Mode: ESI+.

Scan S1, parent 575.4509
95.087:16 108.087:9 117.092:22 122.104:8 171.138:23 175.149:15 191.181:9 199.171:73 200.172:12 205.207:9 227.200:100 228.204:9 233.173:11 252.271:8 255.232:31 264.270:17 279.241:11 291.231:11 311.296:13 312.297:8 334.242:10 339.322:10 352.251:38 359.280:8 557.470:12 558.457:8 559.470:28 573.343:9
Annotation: Ion formula probably C32H63O8+. Eluted at 524 s.

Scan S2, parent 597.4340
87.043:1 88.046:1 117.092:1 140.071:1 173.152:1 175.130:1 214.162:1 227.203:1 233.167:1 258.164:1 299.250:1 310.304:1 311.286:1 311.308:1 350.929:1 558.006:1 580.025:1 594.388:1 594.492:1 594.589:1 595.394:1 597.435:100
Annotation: The ion is C32H62NaO8+. This ion alone may not settle the call. Eluted at 524 s.

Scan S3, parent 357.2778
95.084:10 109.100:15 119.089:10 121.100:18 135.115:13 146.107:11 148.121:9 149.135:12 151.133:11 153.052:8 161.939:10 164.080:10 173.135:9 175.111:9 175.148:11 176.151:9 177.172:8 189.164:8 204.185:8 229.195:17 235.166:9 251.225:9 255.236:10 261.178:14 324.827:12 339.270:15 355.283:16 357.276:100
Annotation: Ion formula probably C24H37O2+. Eluted at 525 s.

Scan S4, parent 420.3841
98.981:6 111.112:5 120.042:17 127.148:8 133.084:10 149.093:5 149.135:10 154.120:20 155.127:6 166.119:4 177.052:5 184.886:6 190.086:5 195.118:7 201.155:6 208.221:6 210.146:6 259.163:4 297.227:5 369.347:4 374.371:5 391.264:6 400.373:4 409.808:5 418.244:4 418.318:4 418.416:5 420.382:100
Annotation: Ion formula probably C27H50NO2+. A better scan would help confirm this. Eluted at 525 s.

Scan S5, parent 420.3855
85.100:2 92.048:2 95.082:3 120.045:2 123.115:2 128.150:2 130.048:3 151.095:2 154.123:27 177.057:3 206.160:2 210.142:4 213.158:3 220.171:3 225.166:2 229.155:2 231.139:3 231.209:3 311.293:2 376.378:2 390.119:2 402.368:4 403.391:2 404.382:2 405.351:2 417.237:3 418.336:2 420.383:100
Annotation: The ion is C27H50NO2+. A better scan would help confirm this. Eluted at 526 s.
Assigned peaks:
  92.048 C6H6N+
  120.045 C7H6NO+
  154.123 C9H16NO+
  311.293 C20H39O2+ (loss of C7H11N)
  420.383 precursor

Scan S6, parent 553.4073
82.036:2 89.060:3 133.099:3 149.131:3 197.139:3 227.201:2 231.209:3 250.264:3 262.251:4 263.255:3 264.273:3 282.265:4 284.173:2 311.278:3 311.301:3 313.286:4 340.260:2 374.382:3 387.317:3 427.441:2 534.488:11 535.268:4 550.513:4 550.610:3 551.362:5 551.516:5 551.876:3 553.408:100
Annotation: The ion is C30H58NaO7+. This ion alone may not settle the call. Eluted at 527 s.

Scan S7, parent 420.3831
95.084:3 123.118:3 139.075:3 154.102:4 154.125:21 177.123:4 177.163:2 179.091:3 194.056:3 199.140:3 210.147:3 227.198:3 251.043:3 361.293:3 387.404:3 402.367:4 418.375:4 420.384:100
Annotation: Ion formula probably C27H50NO2+. Eluted at 527 s.

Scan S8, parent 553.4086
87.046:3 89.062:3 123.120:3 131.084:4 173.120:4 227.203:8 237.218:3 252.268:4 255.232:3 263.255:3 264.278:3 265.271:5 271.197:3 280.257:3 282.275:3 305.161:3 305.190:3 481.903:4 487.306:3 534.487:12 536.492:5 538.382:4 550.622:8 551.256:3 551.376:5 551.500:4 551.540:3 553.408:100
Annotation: Ion formula probably C30H58NaO7+. This ion alone may not settle the call. Eluted at 528 s.

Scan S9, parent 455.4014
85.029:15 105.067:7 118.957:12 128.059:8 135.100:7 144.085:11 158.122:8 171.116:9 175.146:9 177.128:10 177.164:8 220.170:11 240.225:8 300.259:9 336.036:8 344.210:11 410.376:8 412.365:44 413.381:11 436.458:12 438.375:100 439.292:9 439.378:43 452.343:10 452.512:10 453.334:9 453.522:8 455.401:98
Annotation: Losses from the precursor: NH3 to 438.375. Fragments with one fitting formula: 171.116 C13H15+. Eluted at 528 s.

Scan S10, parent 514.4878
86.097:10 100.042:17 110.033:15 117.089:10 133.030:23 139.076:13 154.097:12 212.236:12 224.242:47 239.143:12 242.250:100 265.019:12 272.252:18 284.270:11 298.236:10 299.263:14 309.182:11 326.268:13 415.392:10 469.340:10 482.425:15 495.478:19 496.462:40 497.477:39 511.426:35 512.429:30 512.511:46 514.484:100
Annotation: Fragments with one fitting formula: 154.097 C7H12N3O+, 86.097 C5H12N+. Eluted at 531 s.

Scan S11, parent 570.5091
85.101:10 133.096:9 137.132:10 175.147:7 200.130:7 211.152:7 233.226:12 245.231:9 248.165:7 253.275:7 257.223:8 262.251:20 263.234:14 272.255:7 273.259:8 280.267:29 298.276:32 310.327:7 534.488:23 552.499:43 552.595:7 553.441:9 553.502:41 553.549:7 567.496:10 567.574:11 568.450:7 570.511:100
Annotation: Losses from the precursor: H2O to 552.499, 2 H2O to 534.488. Fragments with one fitting formula: 137.132 C10H17+, 133.096 C5H13N2O2+, 85.101 C6H13+. Eluted at 531 s.

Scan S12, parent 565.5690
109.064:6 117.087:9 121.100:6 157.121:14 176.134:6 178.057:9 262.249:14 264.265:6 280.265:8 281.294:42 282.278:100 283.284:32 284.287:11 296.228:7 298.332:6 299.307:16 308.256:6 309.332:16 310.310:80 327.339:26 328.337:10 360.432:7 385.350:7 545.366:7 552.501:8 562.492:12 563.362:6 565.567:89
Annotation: [M+H]+ of C36H72N2O2; a weak lead is N-[2-(hexadecanoylamino)ethyl]octadecanamide, CCCCCCCCCCCCCCCCCC(=O)NCCNC(=O)CCCCCCCCCCCCCCC or something close to it. A better scan would help confirm this. Eluted at 532 s.
Candidates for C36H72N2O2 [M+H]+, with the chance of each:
  N-[2-(hexadecanoylamino)ethyl]octadecanamide, CCCCCCCCCCCCCCCCCC(=O)NCCNC(=O)CCCCCCCCCCCCCCC: 0.69
  something else: 0.31
Assigned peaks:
  109.064 C7H9O+
  281.294 C18H37N2+
  282.278 C18H36NO+
  308.256 C19H34NO2+
  310.310 C20H40NO+
  565.567 precursor

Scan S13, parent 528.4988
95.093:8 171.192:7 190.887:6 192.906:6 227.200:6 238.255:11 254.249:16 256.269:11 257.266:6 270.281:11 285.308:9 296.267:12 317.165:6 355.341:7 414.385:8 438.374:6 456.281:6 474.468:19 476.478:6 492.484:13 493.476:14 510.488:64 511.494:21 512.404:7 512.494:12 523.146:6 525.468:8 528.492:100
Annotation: Ranked ion formulas (unconfirmed): C32H66NO4+ (26% of fragment height). The first would be C32H65NO4 as [M+H]+. Under C32H66NO4+: main product ions: 510.488 C32H64NO3+, 227.200 C14H27O2+. Losses from the precursor: H2O to 510.488. Eluted at 532 s.

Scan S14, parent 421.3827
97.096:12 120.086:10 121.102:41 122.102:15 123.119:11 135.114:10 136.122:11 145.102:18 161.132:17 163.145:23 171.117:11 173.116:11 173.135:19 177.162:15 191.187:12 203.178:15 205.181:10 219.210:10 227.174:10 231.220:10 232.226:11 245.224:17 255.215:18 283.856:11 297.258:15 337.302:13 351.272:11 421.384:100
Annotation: Ion formula probably C31H49+. A better scan would help confirm this. Eluted at 533 s.

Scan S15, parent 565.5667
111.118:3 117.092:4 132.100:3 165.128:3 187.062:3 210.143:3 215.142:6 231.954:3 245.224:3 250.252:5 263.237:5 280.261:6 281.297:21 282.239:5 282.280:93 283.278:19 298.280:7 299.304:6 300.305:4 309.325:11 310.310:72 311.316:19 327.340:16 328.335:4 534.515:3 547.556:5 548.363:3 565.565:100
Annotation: [M+H]+ of C36H72N2O2; a weak lead is N-[2-(hexadecanoylamino)ethyl]octadecanamide, CCCCCCCCCCCCCCCCCC(=O)NCCNC(=O)CCCCCCCCCCCCCCC or something close to it. Eluted at 533 s.
Candidates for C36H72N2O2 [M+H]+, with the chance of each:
  N-[2-(hexadecanoylamino)ethyl]octadecanamide, CCCCCCCCCCCCCCCCCC(=O)NCCNC(=O)CCCCCCCCCCCCCCC: 0.60
  something else: 0.40
Assigned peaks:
  250.252 C17H32N+
  263.237 C18H31O+
  282.280 C18H36NO+
  299.304 C18H39N2O+
  309.325 C20H41N2+
  310.310 C20H40NO+
  547.556 C36H71N2O+ (loss of H2O)
  565.565 precursor

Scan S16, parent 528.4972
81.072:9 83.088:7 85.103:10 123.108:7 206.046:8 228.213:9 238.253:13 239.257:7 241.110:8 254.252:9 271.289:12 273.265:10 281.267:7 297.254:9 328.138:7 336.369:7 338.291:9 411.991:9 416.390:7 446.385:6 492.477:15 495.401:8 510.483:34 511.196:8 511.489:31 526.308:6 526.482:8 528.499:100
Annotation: Ion formula probably C32H66NO4+. Eluted at 533 s.

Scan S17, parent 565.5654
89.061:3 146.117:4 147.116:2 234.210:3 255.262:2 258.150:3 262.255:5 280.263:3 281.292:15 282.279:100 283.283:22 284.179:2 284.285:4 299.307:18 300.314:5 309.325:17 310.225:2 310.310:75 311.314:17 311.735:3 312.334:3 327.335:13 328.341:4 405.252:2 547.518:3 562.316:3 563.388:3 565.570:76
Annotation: Ranked ion formulas (unconfirmed): C36H73N2O2+ (52% of fragment height). Eluted at 534 s.

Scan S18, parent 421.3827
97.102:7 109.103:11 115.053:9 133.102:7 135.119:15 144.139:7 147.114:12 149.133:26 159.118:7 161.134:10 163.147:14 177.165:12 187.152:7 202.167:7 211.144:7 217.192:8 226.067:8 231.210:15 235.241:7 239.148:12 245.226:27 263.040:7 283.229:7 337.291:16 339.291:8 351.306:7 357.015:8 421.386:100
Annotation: Fragments with one fitting formula: 149.133 C11H17+, 144.139 C8H18NO+. Eluted at 534 s.

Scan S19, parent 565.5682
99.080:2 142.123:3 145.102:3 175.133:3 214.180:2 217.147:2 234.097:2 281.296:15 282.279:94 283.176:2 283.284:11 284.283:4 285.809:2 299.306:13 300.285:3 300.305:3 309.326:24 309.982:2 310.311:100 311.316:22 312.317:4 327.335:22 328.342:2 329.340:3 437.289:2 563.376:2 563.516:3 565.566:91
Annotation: The ion is C36H73N2O2+. Eluted at 535 s.
Assigned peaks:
  281.296 C18H37N2+
  282.279 C18H36NO+
  299.306 C18H39N2O+
  309.326 C20H41N2+
  327.335 C20H43N2O+
  565.566 precursor

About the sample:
Source: Homo sapiens
Instrument: maXis
Study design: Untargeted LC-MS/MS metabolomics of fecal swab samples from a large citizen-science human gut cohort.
Clinical group: healthy
Extract: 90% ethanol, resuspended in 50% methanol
Material: feces
Project: AmericanGut3K dataset
Repository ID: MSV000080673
